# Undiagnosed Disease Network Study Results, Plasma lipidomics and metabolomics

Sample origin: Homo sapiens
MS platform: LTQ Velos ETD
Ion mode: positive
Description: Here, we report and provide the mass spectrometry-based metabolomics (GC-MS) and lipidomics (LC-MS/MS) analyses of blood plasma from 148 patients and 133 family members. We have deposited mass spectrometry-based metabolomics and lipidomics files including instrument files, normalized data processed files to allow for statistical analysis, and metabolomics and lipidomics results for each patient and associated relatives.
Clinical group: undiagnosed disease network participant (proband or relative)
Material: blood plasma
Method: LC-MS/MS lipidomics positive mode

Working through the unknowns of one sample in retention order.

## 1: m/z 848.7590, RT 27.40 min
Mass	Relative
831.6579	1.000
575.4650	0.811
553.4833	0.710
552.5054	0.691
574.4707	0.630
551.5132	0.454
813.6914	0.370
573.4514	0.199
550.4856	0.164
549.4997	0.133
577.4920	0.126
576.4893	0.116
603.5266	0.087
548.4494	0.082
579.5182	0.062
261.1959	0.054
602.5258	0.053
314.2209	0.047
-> Best ion formula, uncertain: C53H100NO6+. The selected precursor is its M+2 isotope peak.

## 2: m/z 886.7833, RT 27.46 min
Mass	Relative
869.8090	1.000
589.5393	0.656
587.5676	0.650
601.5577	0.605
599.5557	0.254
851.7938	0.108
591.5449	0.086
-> Best ion formula, uncertain: C56H104NO6+. A better scan would help confirm this.

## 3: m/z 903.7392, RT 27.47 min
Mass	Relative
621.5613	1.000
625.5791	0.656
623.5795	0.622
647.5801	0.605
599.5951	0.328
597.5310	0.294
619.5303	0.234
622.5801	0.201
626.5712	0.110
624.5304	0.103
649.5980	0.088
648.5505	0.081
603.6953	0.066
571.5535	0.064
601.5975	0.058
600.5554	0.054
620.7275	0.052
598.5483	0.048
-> Best ion formula, uncertain: C57H100NaO6+. A better scan would help confirm this.
